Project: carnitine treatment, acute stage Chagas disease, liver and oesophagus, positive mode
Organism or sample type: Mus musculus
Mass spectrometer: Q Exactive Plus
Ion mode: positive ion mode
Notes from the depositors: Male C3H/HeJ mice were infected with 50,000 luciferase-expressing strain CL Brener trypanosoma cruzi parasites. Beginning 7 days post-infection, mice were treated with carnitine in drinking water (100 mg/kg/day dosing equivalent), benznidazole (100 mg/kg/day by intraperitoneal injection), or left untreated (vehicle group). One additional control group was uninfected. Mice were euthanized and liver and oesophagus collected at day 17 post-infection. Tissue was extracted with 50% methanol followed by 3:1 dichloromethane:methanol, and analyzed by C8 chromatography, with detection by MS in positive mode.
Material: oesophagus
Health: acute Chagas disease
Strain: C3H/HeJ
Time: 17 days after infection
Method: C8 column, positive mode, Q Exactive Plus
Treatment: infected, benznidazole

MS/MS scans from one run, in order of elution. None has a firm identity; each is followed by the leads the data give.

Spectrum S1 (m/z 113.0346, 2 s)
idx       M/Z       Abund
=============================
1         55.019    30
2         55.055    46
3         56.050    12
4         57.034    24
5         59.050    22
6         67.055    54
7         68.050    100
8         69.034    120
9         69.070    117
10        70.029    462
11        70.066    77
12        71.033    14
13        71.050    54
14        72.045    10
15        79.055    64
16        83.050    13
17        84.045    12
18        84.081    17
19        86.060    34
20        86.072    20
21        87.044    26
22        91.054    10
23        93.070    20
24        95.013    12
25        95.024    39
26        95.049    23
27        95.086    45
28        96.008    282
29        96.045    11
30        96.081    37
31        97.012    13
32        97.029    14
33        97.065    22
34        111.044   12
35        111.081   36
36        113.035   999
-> Precursor loses NH3 to 96.008, HNCO to 70.029. [M+H]+ of C4H4N2O2, probably Uracil, O=c1cc[nH]c(=O)[nH]1.
Candidates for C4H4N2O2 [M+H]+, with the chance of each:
Uracil, O=c1cc[nH]c(=O)[nH]1 71%
not listed 29%

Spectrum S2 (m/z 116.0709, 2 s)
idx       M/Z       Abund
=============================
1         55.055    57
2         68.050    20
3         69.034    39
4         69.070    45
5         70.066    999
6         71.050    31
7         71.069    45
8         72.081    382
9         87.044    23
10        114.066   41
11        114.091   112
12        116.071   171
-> Precursor loses CO2 to 72.081, CH2O2 to 70.066. Tentatively Proline, O=C(O)C1CCCN1 (C5H9NO2, [M+H]+).
Candidates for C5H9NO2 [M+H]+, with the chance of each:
Proline, O=C(O)C1CCCN1 68%
2-imino-3-methylbutanoic acid, CC(C)C(=N)C(=O)O 4%
2-(prop-1-enylamino)acetic acid, CC=CNCC(=O)O 3%
not listed 25%

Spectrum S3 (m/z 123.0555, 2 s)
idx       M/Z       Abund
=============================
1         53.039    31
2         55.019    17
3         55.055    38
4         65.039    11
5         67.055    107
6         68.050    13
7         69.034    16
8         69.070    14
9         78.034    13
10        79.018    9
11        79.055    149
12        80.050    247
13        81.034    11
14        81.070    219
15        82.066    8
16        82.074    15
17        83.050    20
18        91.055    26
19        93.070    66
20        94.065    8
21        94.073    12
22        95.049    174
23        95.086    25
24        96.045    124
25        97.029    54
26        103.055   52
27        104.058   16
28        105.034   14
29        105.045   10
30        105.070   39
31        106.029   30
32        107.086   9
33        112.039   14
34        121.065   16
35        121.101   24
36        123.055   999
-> Precursor loses NH3 to 106.029, HCN to 96.045, HNCO to 80.050. [M+H]+ of C6H6N2O, probably Nicotinamide, NC(=O)c1cccnc1.

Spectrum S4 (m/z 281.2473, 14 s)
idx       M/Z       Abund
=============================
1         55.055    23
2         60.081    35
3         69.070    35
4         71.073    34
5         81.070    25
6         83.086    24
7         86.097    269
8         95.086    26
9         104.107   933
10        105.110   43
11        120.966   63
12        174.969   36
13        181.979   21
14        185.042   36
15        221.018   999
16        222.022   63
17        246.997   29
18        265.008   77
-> Formula: undetermined. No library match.

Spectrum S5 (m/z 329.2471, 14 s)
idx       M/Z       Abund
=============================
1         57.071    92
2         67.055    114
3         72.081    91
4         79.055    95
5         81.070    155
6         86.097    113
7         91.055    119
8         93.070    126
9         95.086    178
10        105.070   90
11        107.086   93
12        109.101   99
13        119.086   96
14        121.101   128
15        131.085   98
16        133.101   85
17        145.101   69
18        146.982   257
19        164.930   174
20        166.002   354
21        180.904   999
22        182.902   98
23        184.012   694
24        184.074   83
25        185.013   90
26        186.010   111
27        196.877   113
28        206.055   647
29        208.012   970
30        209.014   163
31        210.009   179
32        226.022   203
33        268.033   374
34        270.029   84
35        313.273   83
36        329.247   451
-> Fragments with one fitting formula: 121.101 C9H13+, 95.086 C7H11+, 81.070 C6H9+. Formula: undetermined. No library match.

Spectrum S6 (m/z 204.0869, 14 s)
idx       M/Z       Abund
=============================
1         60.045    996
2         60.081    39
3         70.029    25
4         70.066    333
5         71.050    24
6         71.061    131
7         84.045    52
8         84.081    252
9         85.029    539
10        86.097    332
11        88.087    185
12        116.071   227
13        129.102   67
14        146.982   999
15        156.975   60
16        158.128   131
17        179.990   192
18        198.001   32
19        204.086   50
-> The ion is C8H14NO5+. This scan alone may not settle the call.
Candidates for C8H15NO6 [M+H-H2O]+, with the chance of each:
N-Acetyl-glucopyranosylamine, CC(=O)NC1OC(CO)C(O)C(O)C1O 9%
N-acetylglucosamine, CC(=O)NC1C(O)OC(CO)C(O)C1O 3%
not listed 88%

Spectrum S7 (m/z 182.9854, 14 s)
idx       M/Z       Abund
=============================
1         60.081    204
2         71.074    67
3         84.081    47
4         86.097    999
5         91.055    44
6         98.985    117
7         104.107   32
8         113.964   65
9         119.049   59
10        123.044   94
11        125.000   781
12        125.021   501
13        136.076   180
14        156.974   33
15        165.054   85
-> Probably not a sample metabolite as such: iron adduct ion, FeC5H7N2O2+. This scan alone may not settle the call.

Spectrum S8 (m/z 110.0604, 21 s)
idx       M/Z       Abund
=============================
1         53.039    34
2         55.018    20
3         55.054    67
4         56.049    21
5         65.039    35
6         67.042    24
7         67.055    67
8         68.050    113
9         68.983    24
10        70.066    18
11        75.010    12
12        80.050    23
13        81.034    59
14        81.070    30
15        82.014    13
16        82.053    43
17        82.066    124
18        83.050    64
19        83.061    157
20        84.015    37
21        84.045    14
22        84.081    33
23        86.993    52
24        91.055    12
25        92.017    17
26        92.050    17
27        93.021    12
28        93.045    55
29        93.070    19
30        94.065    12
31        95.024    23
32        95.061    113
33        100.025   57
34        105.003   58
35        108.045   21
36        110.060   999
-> Precursor loses HCN to 83.050, CO to 82.066, C2H2O to 68.050, HNCO to 67.055. Best ion formula, uncertain: C6H8NO+.

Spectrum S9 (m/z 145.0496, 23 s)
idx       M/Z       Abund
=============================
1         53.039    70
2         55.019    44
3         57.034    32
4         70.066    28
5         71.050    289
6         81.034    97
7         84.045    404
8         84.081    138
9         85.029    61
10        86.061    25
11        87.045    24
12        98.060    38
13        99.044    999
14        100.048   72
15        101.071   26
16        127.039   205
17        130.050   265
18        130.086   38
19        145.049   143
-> Precursor loses H2O to 127.039, CH2O2 to 99.044, C2H2O3 to 71.050. Fragments with one fitting formula: 99.044 C5H7O2+, 84.045 C4H6NO+, 71.050 C4H7O+. Often a marker: 84.045 (glutamate or glutamine fragment); isomers are possible. Formula: undetermined. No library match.

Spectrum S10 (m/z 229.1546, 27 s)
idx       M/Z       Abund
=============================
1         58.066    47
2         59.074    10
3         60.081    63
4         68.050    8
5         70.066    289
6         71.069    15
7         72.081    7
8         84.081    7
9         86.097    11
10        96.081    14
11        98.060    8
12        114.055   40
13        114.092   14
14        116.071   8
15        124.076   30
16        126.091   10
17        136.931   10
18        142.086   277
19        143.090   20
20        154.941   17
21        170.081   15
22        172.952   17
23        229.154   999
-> Tentatively Tmap, CC(C(=O)N1CCCC1C(=O)[O-])[N+](C)(C)C (C11H21N2O3, [M]+).
Candidates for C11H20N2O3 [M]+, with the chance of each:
Tmap, CC(C(=O)N1CCCC1C(=O)[O-])[N+](C)(C)C 69%
not listed 31%

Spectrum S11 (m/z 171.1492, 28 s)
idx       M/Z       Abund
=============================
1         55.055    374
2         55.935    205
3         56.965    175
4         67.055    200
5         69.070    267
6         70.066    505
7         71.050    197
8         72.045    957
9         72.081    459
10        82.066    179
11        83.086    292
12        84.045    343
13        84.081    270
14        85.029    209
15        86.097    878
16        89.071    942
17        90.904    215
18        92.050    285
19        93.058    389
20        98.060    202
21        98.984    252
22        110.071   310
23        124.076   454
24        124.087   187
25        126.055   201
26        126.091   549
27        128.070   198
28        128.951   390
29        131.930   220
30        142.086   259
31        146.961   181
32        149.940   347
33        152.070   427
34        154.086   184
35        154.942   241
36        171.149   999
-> Precursor loses C2H7N to 126.091. Likely formula C9H18N2O ([M+H]+, ion C9H19N2O+).

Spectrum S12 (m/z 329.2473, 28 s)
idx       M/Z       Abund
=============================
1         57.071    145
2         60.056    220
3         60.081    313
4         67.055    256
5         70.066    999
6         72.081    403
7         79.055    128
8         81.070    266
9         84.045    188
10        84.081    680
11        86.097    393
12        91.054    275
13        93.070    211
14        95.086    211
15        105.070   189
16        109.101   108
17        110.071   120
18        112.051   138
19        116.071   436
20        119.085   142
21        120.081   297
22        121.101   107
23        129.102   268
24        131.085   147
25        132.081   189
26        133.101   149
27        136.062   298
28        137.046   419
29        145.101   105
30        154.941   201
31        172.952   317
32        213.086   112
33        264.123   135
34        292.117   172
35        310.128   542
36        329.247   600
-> Fragments with one fitting formula: 116.071 C5H10NO2+, 84.081 C5H10N+, 70.066 C4H8N+. Often a marker: 84.081 (lysine or pipecolate immonium), 70.066 (proline immonium); isomers are possible. Formula: undetermined. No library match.

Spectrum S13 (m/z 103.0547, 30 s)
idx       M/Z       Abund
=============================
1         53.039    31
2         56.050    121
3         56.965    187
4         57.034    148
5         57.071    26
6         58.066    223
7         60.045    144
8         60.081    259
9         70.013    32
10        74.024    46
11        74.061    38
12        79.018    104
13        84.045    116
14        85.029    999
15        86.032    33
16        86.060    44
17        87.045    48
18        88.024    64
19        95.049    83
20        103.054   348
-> Best ion formula, uncertain: C8H7+. This spectrum alone may not be enough to confirm it. Some main peaks are unassigned, so the spectrum may be mixed.

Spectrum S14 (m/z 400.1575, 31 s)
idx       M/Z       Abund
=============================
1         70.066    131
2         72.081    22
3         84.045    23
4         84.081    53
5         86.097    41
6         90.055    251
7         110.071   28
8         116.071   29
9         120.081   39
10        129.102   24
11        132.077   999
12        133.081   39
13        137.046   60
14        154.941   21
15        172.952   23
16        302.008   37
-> Best ion formula, uncertain: C16H27NNaO9+. This ion alone may not settle the call.

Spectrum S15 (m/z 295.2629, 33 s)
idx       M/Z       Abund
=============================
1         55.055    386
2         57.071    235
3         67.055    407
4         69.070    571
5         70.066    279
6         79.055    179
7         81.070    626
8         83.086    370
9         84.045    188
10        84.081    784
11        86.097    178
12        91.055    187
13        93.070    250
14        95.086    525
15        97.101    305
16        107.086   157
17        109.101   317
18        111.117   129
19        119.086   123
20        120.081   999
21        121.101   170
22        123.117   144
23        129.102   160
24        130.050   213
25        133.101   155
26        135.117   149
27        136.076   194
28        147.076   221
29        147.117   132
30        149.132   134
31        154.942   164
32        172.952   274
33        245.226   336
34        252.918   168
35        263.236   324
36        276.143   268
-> Precursor loses CH4O to 263.236. Fragments with one fitting formula: 84.081 C5H10N+, 81.070 C6H9+, 69.070 C5H9+. Often a marker: 84.081 (lysine or pipecolate immonium); isomers are possible. Formula: undetermined. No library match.

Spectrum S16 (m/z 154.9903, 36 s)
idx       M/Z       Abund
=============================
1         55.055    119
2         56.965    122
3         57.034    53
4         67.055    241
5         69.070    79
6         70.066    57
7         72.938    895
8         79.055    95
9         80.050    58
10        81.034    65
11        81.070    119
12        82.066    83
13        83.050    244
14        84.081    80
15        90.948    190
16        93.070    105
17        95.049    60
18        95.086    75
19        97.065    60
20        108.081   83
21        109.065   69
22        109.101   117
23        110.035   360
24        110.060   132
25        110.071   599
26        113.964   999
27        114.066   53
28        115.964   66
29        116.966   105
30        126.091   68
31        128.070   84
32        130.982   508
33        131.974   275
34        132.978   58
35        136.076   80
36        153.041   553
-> Probably not a sample metabolite as such: iron adduct ion, FeC4H7N2O+.
